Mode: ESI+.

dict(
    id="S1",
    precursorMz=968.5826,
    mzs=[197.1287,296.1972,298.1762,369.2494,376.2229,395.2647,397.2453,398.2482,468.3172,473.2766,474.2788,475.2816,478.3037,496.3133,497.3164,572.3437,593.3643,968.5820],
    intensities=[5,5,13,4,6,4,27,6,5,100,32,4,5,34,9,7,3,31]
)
Tentatively CC(C)CC(NC(=O)C(Cc1ccccc1)NC(=O)C1CCCN1C(=O)C1CCCN1C(=O)C(NC(=O)C(NC(=O)C(NC(=O)C1CCCN1C(=O)C(N)C(C)O)C(C)C)C(C)C)C(C)C)C(=O)O or a related isomer (C49H77N9O11, [M+H]+). (p = 0.51). Elutes at 4.4 min.
Peak assignments: 968.5820: C49H78N9O11+ (precursor) | 197.1287: C10H17N2O2+
Structure candidates for C49H77N9O11 [M+H]+, most likely first: 0.38 CC(C)CC(NC(=O)C(Cc1ccccc1)NC(=O)C1CCCN1C(=O)C1CCCN1C(=O)C(NC(=O)C(NC(=O)C(NC(=O)C1CCCN1C(=O)C(N)C(C)O)C(C)C)C(C)C)C(C)C)C(=O)O | 0.62 other

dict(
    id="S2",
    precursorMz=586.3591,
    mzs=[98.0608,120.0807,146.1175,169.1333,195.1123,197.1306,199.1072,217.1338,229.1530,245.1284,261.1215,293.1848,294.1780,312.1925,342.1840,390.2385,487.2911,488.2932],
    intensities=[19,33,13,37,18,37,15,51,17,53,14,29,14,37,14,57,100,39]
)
Ion C31H48N5O6+, likely [M+H]+ of C31H47N5O6; structure open. A better scan would help confirm this. (p = 0.88). Elutes at 4.3 min.
Peak assignments: 487.2911: C26H39N4O5+ (loss of C5H9NO) | 342.1840: C19H24N3O3+ | 245.1284: C14H17N2O2+ | 229.1530: C11H21N2O3+ | 217.1338: C13H17N2O+ | 199.1072: C9H15N2O3+ | 195.1123: C10H15N2O2+ | 169.1333: C9H17N2O+ | 146.1175: C7H16NO2+ | 120.0807: C8H10N+ | 98.0608: C5H8NO+

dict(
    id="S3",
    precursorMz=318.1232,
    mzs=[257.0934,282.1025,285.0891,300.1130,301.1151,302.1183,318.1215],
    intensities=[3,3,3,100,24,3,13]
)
Tentative composition C19H16N3O2+. (p = 0.50). Elutes at 4.2 min.
Peak assignments: 318.1215: C19H16N3O2+ (precursor) | 300.1130: C19H14N3O+ (loss of H2O)

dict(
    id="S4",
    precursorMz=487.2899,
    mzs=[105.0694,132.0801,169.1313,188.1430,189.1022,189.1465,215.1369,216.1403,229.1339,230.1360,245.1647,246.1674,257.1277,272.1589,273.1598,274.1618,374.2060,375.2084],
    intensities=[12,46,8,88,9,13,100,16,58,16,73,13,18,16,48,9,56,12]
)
Ion C26H39N4O5+, likely [M+H]+ of C26H38N4O5; structure open. (p = 0.76). Elutes at 4.2 min.
Peak assignments: 374.2060: C20H28N3O4+ | 273.1598: C16H21N2O2+ | 272.1589: C12H22N3O4+ | 257.1277: C15H17N2O2+ | 245.1647: C15H21N2O+ | 229.1339: C14H17N2O+ | 215.1369: C10H19N2O3+ | 189.1022: C11H13N2O+ | 188.1430: C13H18N+ | 132.0801: C9H10N+ | 105.0694: C8H9+

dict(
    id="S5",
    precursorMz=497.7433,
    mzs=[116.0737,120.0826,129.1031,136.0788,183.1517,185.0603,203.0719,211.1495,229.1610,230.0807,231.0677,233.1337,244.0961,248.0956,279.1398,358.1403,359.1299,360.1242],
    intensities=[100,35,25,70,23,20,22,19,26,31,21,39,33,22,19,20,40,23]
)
Unassigned. Elutes at 3.9 min.

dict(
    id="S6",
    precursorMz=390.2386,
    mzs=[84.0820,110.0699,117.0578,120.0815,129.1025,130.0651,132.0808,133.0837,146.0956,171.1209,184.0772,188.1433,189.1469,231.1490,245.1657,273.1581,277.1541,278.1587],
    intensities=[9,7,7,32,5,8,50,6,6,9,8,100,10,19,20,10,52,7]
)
Tentative composition C21H32N3O4+. (p = 0.78). Elutes at 4.3 min.
Peak assignments: 277.1541: C15H21N2O3+ | 273.1581: C16H21N2O2+ | 245.1657: C15H21N2O+ | 231.1490: C14H19N2O+ | 188.1433: C13H18N+ | 184.0772: C12H10NO+ | 146.0956: C10H12N+ | 132.0808: C9H10N+ | 130.0651: C9H8N+ | 129.1025: C6H13N2O+ | 120.0815: C8H10N+ | 110.0699: C5H8N3+ | 84.0820: C5H10N+

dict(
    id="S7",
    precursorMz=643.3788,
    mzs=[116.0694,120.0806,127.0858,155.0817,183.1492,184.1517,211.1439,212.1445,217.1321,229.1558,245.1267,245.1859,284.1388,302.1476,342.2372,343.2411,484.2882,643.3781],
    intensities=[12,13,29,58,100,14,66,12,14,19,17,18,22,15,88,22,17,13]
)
Tentatively CCC(C)C(NC(=O)C1CCCN1C(=O)C(Cc1ccccc1)NC(=O)C1CCCN1C(=O)CN)C(=O)NC(CC(C)C)C(=O)O or a related isomer (C33H50N6O7, [M+H]+). (p = 0.51). Elutes at 4.2 min.
Peak assignments: 643.3781: C33H51N6O7+ (precursor) | 245.1859: C12H25N2O3+ | 229.1558: C11H21N2O3+ | 211.1439: C11H19N2O2+ | 183.1492: C10H19N2O+ | 155.0817: C7H11N2O2+ | 127.0858: C6H11N2O+ | 120.0806: C8H10N+
Structure candidates for C33H50N6O7 [M+H]+, most likely first: 0.09 CCC(C)C(NC(=O)C(NC(=O)C1CCCN1C(=O)C(Cc1ccccc1)NC(=O)C1CCCN1C(=O)CN)C(C)CC)C(=O)O | 0.03 CCC(C)C(NC(=O)C1CCCN1C(=O)C(Cc1ccccc1)NC(=O)C1CCCN1C(=O)CN)C(=O)NC(CC(C)C)C(=O)O | 0.88 other

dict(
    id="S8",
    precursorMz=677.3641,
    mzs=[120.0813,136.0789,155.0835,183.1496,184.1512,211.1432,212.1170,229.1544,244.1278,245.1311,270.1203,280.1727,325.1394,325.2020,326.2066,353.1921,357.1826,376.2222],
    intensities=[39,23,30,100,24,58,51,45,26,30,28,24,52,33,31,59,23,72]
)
Ion C36H49N6O7+, likely [M+H]+ of C36H48N6O7; structure open. A better scan would help confirm this. (p = 0.85). Elutes at 4.3 min.
Peak assignments: 270.1203: C10H16N5O4+ | 229.1544: C11H21N2O3+ | 212.1170: C13H14N3+ | 211.1432: C11H19N2O2+ | 183.1496: C10H19N2O+ | 155.0835: C7H11N2O2+ | 120.0813: C8H10N+

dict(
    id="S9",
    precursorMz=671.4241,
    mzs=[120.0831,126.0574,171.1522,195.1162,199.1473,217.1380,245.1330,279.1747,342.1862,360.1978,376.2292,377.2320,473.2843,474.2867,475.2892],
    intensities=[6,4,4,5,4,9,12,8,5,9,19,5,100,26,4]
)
Tentative composition C34H55N8O6+. Another ion of the same compound would help confirm this. (p = 0.59). Elutes at 4.1 min.
Peak assignments: 199.1473: C15H19+ | 195.1162: C15H15+

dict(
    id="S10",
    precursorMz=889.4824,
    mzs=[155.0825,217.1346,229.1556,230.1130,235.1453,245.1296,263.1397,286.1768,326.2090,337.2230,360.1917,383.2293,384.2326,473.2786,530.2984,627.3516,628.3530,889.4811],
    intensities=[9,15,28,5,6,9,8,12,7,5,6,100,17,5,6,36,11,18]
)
Tentatively CCC(C)C(NC(=O)C1CCCN1C(=O)CNC(=O)C1CCCN1C(=O)C(Cc1ccccc1)NC(=O)C1CCCN1C(=O)C(Cc1ccc(O)cc1)NC(=O)C(N)C(C)C)C(=O)O or a related isomer (C46H64N8O10, [M+H]+). Likely class: Carboxylic acids and derivatives. (p = 0.51). Elutes at 4.2 min.
Peak assignments: 889.4811: C46H65N8O10+ (precursor) | 235.1453: C13H19N2O2+ | 229.1556: C11H21N2O3+ | 217.1346: C13H17N2O+ | 155.0825: C7H11N2O2+
Structure candidates for C46H64N8O10 [M+H]+, most likely first: 0.38 CCC(C)C(NC(=O)C1CCCN1C(=O)CNC(=O)C1CCCN1C(=O)C(Cc1ccccc1)NC(=O)C1CCCN1C(=O)C(Cc1ccc(O)cc1)NC(=O)C(N)C(C)C)C(=O)O | 0.62 other

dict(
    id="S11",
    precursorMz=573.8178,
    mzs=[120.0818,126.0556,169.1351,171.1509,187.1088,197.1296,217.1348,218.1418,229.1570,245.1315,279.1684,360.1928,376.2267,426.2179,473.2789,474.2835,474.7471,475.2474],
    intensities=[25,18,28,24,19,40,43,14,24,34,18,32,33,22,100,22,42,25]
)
No confident match or formula. Elutes at 4.1 min.

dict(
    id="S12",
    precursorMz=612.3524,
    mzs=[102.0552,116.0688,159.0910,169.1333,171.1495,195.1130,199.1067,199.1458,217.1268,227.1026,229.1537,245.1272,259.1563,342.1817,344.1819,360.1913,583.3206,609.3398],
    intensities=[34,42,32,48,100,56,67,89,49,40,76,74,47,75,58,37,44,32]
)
By mass alone: 116.0688 C5H10NO2+, 102.0552 C4H8NO2+. Elutes at 4.3 min.

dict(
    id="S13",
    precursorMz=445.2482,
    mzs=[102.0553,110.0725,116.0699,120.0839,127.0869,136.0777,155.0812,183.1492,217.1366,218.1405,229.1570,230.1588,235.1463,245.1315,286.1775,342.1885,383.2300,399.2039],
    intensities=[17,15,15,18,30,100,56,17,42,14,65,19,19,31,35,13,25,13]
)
Precursor loses C2H6O to 399.2039. By mass alone: 116.0699 C5H10NO2+, 102.0553 C4H8NO2+. Elutes at 4.1 min.

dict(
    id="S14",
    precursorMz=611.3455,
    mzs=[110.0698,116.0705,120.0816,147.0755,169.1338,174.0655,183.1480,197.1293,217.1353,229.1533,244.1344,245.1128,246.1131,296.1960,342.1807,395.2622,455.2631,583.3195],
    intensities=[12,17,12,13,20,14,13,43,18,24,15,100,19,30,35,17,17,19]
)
Precursor loses C2H4 to 583.3195. By mass alone: 116.0705 C5H10NO2+. Elutes at 4.2 min.

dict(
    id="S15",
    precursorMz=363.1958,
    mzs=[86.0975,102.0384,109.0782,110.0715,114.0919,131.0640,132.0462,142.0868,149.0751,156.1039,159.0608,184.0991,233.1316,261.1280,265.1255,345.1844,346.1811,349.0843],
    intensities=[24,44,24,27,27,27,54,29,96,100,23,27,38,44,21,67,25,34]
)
Tentative composition C16H31N2O5S+. (p = 0.58). Elutes at 4.2 min.
Peak assignments: 345.1844: C16H29N2O4S+ (loss of H2O) | 265.1255: C15H21O2S+ (loss of CH10N2O3) | 261.1280: C11H21N2O3S+ | 233.1316: C10H21N2O2S+ | 156.1039: C8H14NO2+ | 149.0751: C5H13N2OS+ | 142.0868: C7H12NO2+ | 131.0640: C5H11N2S+ | 114.0919: C6H12NO+ | 102.0384: C4H8NS+ | 86.0975: C5H12N+
Structure candidates for C16H30N2O5S [M+H]+, most likely first: 0.38 CC(C)(C)C(=O)OCC(C)(C)C(O)C(=O)NCCC(=O)NCCS | 0.62 other

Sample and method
Source given for the study: environmental samples
Mass spectrometer: maXis
Preparation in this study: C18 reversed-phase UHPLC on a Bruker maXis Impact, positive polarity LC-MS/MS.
Material: bacterial isolate
Setting: cave
Data set: Cave Bacteria Metabolic Profiling
